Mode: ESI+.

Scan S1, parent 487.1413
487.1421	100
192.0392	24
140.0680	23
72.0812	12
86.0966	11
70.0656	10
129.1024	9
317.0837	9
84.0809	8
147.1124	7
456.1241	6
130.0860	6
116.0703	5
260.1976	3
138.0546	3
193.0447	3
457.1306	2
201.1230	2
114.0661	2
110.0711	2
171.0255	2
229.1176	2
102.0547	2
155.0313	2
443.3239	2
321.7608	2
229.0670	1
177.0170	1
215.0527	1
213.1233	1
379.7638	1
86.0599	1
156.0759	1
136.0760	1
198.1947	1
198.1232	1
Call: Low-mass fragments fit 156.0759 C6H10N3O2+, 147.1124 C6H15N2O2+, 136.0760 C8H10NO+, 129.1024 C6H13N2O+, 116.0703 C5H10NO2+, 114.0661 C4H8N3O+, 110.0711 C5H8N3+, 102.0547 C4H8NO2+, 86.0966 C5H12N+, 86.0599 C4H8NO+, 84.0809 C5H10N+, 72.0812 C4H10N+, 70.0656 C4H8N+. No confident formula. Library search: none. It comes off at 0.7 min.

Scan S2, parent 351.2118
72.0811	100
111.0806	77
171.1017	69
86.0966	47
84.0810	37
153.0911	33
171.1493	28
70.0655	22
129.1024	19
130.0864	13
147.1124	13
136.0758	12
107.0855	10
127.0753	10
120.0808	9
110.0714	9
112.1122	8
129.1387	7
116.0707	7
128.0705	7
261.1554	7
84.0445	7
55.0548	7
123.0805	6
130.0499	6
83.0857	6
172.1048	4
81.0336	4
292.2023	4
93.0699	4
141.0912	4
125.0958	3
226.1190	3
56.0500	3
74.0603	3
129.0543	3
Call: Mass differences fit C6H12O6 to 171.1493. Low-mass fragments fit 147.1124 C6H15N2O2+, 136.0758 C8H10NO+, 130.0864 C6H12NO2+, 130.0499 C5H8NO3+, 129.1387 C7H17N2+, 129.1024 C6H13N2O+, 123.0805 C8H11O+, 120.0808 C8H10N+, 116.0707 C5H10NO2+, 112.1122 C7H14N+, 111.0806 C7H11O+, 107.0855 C8H11+, 86.0966 C5H12N+, 84.0810 C5H10N+, 84.0445 C4H6NO+, 83.0857 C6H11+, 72.0811 C4H10N+, 70.0655 C4H8N+, 55.0548 C4H7+. Tentative formulas, best first: C15H31N2O7+ 0.41. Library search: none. It comes off at 0.7 min.

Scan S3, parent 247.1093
116.0706	100	C5H10NO2+
104.0529	71	C4H10NS+
86.0965	65	C5H12N+
201.1231	29	C9H17N2O3+
56.0500	27	C3H6N+
84.0809	27	C5H10N+
247.1088	25	C10H19N2O3S+ (precursor)
70.0654	25	C4H8N+
132.1019	24	C6H14NO2+
72.0811	17	C4H10N+
88.0394	14	C3H6NO2+
120.0809	13	C8H10N+
124.0870	11
129.1024	10	C6H13N2O+
230.0487	10
184.0429	9	C8H10NO2S+
130.0864	9	C6H12NO2+
166.0855	8	C9H12NO2+
199.1073	8	C9H15N2O3+
84.0444	8	C4H6NO+
212.0914	8
70.0289	8	C3H4NO+
147.1125	7	C6H15N2O2+
61.0113	7	C2H5S+
141.1021	6	C7H13N2O+
110.0713	6
137.0598	6	C8H9O2+
213.0762	5
136.0759	5	C8H10NO+
117.0739	5
187.1077	5	C8H15N2O3+
69.0703	5	C5H9+
87.0999	5
184.0967	5	C9H14NO3+
114.0913	5	C6H12NO+
182.0811	5	C9H12NO3+
Call: Likely Methionylproline, CSCCC(N)C(=O)N1CCCC1C(=O)O or a close isomer (C10H18N2O3S, [M+H]+). Likely class: Carboxylic acids and derivatives. It comes off at 0.6 min.
Possible structures for C10H18N2O3S [M+H]+ (probability): Methionylproline, CSCCC(N)C(=O)N1CCCC1C(=O)O (0.70); other (0.30)

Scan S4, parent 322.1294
110.0714	100
156.0769	91
136.0757	81	C8H10NO+
261.0843	47
146.0601	45	C9H8NO+
60.0561	42
84.0810	38	C5H10N+
86.0966	35	C5H12N+
70.0655	30	C4H8N+
72.0811	27	C4H10N+
119.0732	21	C8H9N+•
308.1313	18
127.0866	16
162.0547	15	C9H8NO2+
129.1023	15
130.0863	14	C6H12NO2+
269.1278	13
119.0489	11	C8H7O+
264.1260	11
116.0707	10	C5H10NO2+
84.0445	10	C4H6NO+
262.1178	9
95.0605	9
111.0441	8	C6H7O2+
172.0393	8	C10H6NO2+
91.0543	7	C7H7+
175.1188	7
262.0871	7
137.0790	7
111.0748	7
147.1128	7
107.0494	6	C7H7O+
95.0491	6	C6H7O+
148.0756	6	C9H10NO+
177.0547	6	C10H9O3+
70.0290	6	C3H4NO+
Call: Ion formula probably C16H20NO6+. This scan alone may not settle the call. It comes off at 0.6 min.

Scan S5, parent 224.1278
108.0444	100	C6H6NO+
224.1281	80	C12H18NO3+ (precursor)
206.0450	45
178.0498	42
178.0723	40
84.0809	25	C5H10N+
86.0966	22	C5H12N+
72.0811	20	C4H10N+
138.0914	20	C8H12NO+
87.0442	17	C4H7O2+
80.0497	14	C5H6N+
165.0546	13	C9H9O3+
70.0654	11	C4H8N+
160.0393	11
129.1022	10
147.1130	10
82.0653	10	C5H8N+
130.0865	10	C6H12NO2+
120.0808	10	C8H10N+
109.0478	9
207.0485	8
136.0757	7	C8H10NO+
179.0537	7
93.0699	6	C7H9+
179.1175	6
195.0768	6
84.0445	6	C4H6NO+
134.0602	6	C8H8NO+
121.0648	6	C8H9O+
175.1191	6
136.0394	5	C7H6NO2+
138.0550	5	C7H8NO2+
162.0549	5	C9H8NO2+
173.1285	5
88.0757	5	C4H10NO+
182.0813	5	C9H12NO3+
Call: Ion formula probably C12H18NO3+. It comes off at 0.4 min.

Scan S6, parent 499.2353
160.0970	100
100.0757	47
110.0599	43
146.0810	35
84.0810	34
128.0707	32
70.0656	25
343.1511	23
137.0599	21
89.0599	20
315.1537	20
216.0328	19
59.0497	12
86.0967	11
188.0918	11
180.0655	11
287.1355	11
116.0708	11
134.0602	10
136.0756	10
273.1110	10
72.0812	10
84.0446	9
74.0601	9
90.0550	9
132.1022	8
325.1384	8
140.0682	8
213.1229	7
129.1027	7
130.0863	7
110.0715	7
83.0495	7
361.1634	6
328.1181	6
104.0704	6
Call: Low-mass fragments fit 160.0970 C7H14NO3+, 146.0810 C6H12NO3+, 132.1022 C6H14NO2+, 130.0863 C6H12NO2+, 129.1027 C6H13N2O+, 128.0707 C6H10NO2+, 116.0708 C5H10NO2+, 104.0704 C4H10NO2+, 100.0757 C5H10NO+, 90.0550 C3H8NO2+, 89.0599 C4H9O2+, 86.0967 C5H12N+, 84.0810 C5H10N+, 84.0446 C4H6NO+, 83.0495 C5H7O+, 74.0601 C3H8NO+, 72.0812 C4H10N+, 70.0656 C4H8N+, 59.0497 C3H7O+. Tentative formulas, best first: C17H35N6O11+ 0.19. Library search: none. It comes off at 0.7 min.

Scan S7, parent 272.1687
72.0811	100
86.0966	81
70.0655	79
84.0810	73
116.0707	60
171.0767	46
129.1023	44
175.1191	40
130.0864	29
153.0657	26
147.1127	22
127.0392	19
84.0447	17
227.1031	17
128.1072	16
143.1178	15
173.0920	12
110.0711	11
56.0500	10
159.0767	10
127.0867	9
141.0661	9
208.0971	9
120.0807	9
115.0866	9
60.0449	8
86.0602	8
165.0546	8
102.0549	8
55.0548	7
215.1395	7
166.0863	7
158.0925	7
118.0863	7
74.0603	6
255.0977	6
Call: Low-mass fragments fit 147.1127 C6H15N2O2+, 130.0864 C6H12NO2+, 129.1023 C6H13N2O+, 128.1072 C7H14NO+, 118.0863 C5H12NO2+, 116.0707 C5H10NO2+, 115.0866 C5H11N2O+, 102.0549 C4H8NO2+, 86.0966 C5H12N+, 86.0602 C4H8NO+, 84.0810 C5H10N+, 84.0447 C4H6NO+, 74.0603 C3H8NO+, 72.0811 C4H10N+, 70.0655 C4H8N+, 60.0449 C2H6NO+, 56.0500 C3H6N+, 55.0548 C4H7+. No confident formula. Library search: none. It comes off at 0.6 min.

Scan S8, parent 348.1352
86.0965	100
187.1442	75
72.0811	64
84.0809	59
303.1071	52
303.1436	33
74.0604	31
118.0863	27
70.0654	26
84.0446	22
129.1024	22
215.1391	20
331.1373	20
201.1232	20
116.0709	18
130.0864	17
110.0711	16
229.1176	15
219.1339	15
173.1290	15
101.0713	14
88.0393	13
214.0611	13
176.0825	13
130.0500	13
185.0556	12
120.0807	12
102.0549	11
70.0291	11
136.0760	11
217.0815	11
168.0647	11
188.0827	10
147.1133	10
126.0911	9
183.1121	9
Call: Low-mass fragments fit 136.0760 C8H10NO+, 130.0864 C6H12NO2+, 130.0500 C5H8NO3+, 129.1024 C6H13N2O+, 120.0807 C8H10N+, 118.0863 C5H12NO2+, 116.0709 C5H10NO2+, 110.0711 C5H8N3+, 102.0549 C4H8NO2+, 101.0713 C4H9N2O+, 88.0393 C3H6NO2+, 86.0965 C5H12N+, 84.0809 C5H10N+, 84.0446 C4H6NO+, 74.0604 C3H8NO+, 72.0811 C4H10N+, 70.0654 C4H8N+, 70.0291 C3H4NO+. No confident formula. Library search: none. It comes off at 0.5 min.

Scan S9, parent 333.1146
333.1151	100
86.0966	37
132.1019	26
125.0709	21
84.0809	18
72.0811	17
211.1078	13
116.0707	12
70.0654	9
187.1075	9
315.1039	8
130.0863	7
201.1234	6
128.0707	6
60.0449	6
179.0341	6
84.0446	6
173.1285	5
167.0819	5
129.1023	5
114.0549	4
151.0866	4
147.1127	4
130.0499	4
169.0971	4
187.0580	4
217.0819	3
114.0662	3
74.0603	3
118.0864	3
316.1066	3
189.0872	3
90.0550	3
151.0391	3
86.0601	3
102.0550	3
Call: Mass differences fit H2O to 315.1039. Low-mass fragments fit 132.1019 C6H14NO2+, 130.0863 C6H12NO2+, 130.0499 C5H8NO3+, 129.1023 C6H13N2O+, 128.0707 C6H10NO2+, 118.0864 C5H12NO2+, 116.0707 C5H10NO2+, 114.0662 C4H8N3O+, 114.0549 C5H8NO2+, 102.0550 C4H8NO2+, 90.0550 C3H8NO2+, 86.0966 C5H12N+, 86.0601 C4H8NO+, 84.0809 C5H10N+, 84.0446 C4H6NO+, 74.0603 C3H8NO+, 72.0811 C4H10N+, 70.0654 C4H8N+, 60.0449 C2H6NO+. Tentative formulas, best first: C10H17N6O7+ 0.41. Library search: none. It comes off at 0.4 min.

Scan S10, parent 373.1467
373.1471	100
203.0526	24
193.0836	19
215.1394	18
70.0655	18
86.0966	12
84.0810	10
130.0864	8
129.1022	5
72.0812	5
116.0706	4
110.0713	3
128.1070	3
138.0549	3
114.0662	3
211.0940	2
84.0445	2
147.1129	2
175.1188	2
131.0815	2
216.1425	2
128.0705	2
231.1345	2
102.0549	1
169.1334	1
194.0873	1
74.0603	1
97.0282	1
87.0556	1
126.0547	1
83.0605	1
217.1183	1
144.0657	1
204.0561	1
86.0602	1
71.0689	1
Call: Mass differences fit C6H12O6 to 193.0836. Low-mass fragments fit 147.1129 C6H15N2O2+, 131.0815 C5H11N2O2+, 130.0864 C6H12NO2+, 128.1070 C7H14NO+, 116.0706 C5H10NO2+, 86.0966 C5H12N+, 84.0810 C5H10N+, 84.0445 C4H6NO+, 72.0812 C4H10N+, 70.0655 C4H8N+. Tentative formulas, best first: C13H21N6O7+ 0.26. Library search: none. It comes off at 0.6 min.

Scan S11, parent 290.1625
84.0809	100	C5H10N+
290.1597	90	C13H24NO6+ (precursor)
86.0966	86	C5H12N+
85.0286	84	C4H5O2+
143.1179	73
120.0808	69	C8H10N+
111.0440	51	C6H7O2+
70.0655	49	C4H8N+
72.0811	39	C4H10N+
128.0707	39	C6H10NO2+
130.0862	33	C6H12NO2+
173.1286	29
129.0547	28	C6H9O3+
213.0759	26	C10H13O5+
60.0813	23	C3H10N+
129.1021	22
244.1657	19
147.1128	18
110.0713	18
191.1182	17
187.1440	16
231.0875	15	C10H15O6+
136.0757	15	C8H10NO+
101.0598	14	C5H9O2+
120.0667	14
147.0651	13	C6H11O4+
116.0705	13	C5H10NO2+
127.0393	12	C6H7O3+
74.0604	12	C3H8NO+
84.0446	12	C4H6NO+
171.1131	12
60.0448	10	C2H6NO+
175.1192	10
121.0846	9
85.0845	8
201.1236	8
Call: Ion formula probably C13H24NO6+. It comes off at 0.5 min.

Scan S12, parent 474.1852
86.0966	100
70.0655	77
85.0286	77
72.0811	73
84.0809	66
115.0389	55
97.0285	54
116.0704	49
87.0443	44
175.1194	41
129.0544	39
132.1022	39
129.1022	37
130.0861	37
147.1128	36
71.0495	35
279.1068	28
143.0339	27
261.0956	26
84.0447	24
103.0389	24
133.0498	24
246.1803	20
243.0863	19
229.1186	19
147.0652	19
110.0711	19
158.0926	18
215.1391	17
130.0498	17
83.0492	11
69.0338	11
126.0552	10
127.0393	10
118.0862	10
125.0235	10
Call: Low-mass fragments fit 147.1128 C6H15N2O2+, 132.1022 C6H14NO2+, 130.0498 C5H8NO3+, 127.0393 C6H7O3+, 126.0552 C6H8NO2+, 125.0235 C6H5O3+, 118.0862 C5H12NO2+, 116.0704 C5H10NO2+, 115.0389 C5H7O3+, 110.0711 C5H8N3+, 103.0389 C4H7O3+, 97.0285 C5H5O2+, 87.0443 C4H7O2+, 86.0966 C5H12N+, 85.0286 C4H5O2+, 84.0809 C5H10N+, 84.0447 C4H6NO+, 83.0492 C5H7O+, 72.0811 C4H10N+, 71.0495 C4H7O+, 70.0655 C4H8N+, 69.0338 C4H5O+. No confident formula. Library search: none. It comes off at 0.4 min.

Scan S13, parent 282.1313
282.1328	100	C14H20NO5+ (precursor)
72.0811	65	C4H10N+
196.0969	46	C10H14NO3+
87.0442	34	C4H7O2+
178.0864	23	C10H12NO2+
84.0809	12	C5H10N+
136.0757	11	C8H10NO+
182.0811	11	C9H12NO3+
195.1128	10
120.0809	9	C8H10N+
86.0965	8	C5H12N+
123.0793	8
197.1004	7
70.0655	6	C4H8N+
235.1438	5
164.0705	5	C9H10NO2+
165.0547	5	C9H9O3+
55.0547	4	C4H7+
166.0723	4
129.1023	4
73.0844	4
264.1228	4	C14H18NO4+
130.0864	3	C6H12NO2+
84.0444	3	C4H6NO+
60.0450	3	C2H6NO+
208.0606	3	C10H10NO4+
122.0713	3
116.0705	3	C5H10NO2+
179.0904	3
74.0603	3	C3H8NO+
147.1125	2
242.0997	2
110.0712	2
146.0599	2
152.0704	2
182.0118	2
Call: [M+H]+ of C14H19NO5; best candidate, uncertain: Sanfetrinem, COC1CCCC2C1=C(C(=O)O)N1C(=O)C(C(C)O)C21. It comes off at 0.6 min.
Possible structures for C14H19NO5 [M+H]+ (probability): Sanfetrinem, COC1CCCC2C1=C(C(=O)O)N1C(=O)C(C(C)O)C21 (0.56); COC1CCC2C(=C(C(=O)O)N3C(=O)C(C(C)O)C23)C1 (0.12); COC12CCCCC1=C(C(=O)O)N1C(=O)C(C(C)O)C12 (0.04); other (0.28)

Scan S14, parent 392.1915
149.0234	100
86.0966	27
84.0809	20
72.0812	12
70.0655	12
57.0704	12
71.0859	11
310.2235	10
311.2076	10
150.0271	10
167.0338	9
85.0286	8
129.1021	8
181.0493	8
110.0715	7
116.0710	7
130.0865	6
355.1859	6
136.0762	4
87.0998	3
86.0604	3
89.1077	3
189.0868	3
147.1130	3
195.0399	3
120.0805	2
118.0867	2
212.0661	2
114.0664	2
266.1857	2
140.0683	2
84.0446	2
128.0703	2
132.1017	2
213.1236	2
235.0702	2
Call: Low-mass fragments fit 130.0865 C6H12NO2+, 116.0710 C5H10NO2+, 86.0966 C5H12N+, 85.0286 C4H5O2+, 84.0809 C5H10N+, 72.0812 C4H10N+, 71.0859 C5H11+, 70.0655 C4H8N+, 57.0704 C4H9+. No confident formula. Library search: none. It comes off at 0.7 min.

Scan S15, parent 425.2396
425.2404	100	C20H33N4O6+ (precursor)
120.0808	40	C8H10N+
166.0863	38	C9H12NO2+
84.0809	29	C5H10N+
70.0654	22	C4H8N+
136.0757	20	C8H10NO+
362.2078	18	C19H28N3O4+
110.0714	12	C5H8N3+
84.0446	10	C4H6NO+
130.0863	10	C6H12NO2+
191.1178	10	C11H15N2O+
209.0811	9
380.2181	9	C19H30N3O5+
86.0965	9	C5H12N+
72.0812	7	C4H10N+
296.1596	7	C14H22N3O4+
320.1966	6	C17H26N3O3+
177.0544	6	C10H9O3+
197.0807	6	C10H13O4+
129.1024	5	C6H13N2O+
138.0552	5	C7H8NO2+
165.0549	5	C9H9O3+
116.0706	4	C5H10NO2+
102.0552	4	C4H8NO2+
246.0435	4
318.2183	4	C18H28N3O2+
251.1037	4	C12H15N2O4+
128.0709	4	C6H10NO2+
275.1747	4	C16H23N2O2+
167.0705	4	C9H11O3+
130.0502	3	C5H8NO3+
343.1848	3	C16H27N2O6+
156.0773	3	C6H10N3O2+
87.0556	3	C3H7N2O+
88.0395	3	C3H6NO2+
182.0814	2	C9H12NO3+
Call: Ion formula probably C20H33N4O6+. Likely class: Carboxylic acids and derivatives. This scan alone may not settle the call. It comes off at 0.5 min.

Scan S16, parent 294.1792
84.0810	100	C5H10N+
72.0811	87	C4H10N+
86.0966	64	C5H12N+
120.0809	53	C8H10N+
70.0655	52	C4H8N+
206.1176	45	C12H16NO2+
294.1811	44	C15H24N3O3+ (precursor)
130.0864	33	C6H12NO2+
147.0765	31	C5H11N2O3+
129.1023	30	C6H13N2O+
147.1129	24	C6H15N2O2+
130.0500	21	C5H8NO3+
84.0445	19	C4H6NO+
175.1192	18
74.0604	17	C3H8NO+
277.1904	15
110.0713	12	C5H8N3+
102.0914	11	C5H12NO+
136.0757	11	C8H10NO+
251.1024	11
116.0707	10	C5H10NO2+
102.0551	9	C4H8NO2+
138.0552	9	C7H8NO2+
277.1191	9
126.0915	8	C7H12NO+
56.0500	8	C3H6N+
101.0711	8	C4H9N2O+
207.1217	7
60.0449	7	C2H6NO+
145.0968	7	C6H13N2O2+
114.0663	7	C4H8N3O+
88.0393	7	C3H6NO2+
128.0708	7	C6H10NO2+
126.0553	6	C6H8NO2+
123.0915	6	C7H11N2+
276.1443	6
Call: Tentatively Lysylphenylalanine, NCCCCC(N)C(=O)NC(Cc1ccccc1)C(=O)O or a related isomer (C15H23N3O3, [M+H]+). Likely class: Carboxylic acids and derivatives. It comes off at 0.5 min.
Possible structures for C15H23N3O3 [M+H]+ (probability): Lysylphenylalanine, NCCCCC(N)C(=O)NC(Cc1ccccc1)C(=O)O (0.58); phenylalanyllysine, NCCCCC(NC(=O)C(N)Cc1ccccc1)C(=O)O (0.08); other (0.34)

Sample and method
Sample origin: Mus musculus
MS platform: Q Exactive
Preparation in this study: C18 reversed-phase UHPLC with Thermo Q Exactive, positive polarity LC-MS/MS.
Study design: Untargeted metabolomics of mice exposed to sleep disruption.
Strain: C57BL/6N
Method: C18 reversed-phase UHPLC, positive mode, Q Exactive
Treatment: sleep disruption (group not specified)
Study: ONR MouseStudy
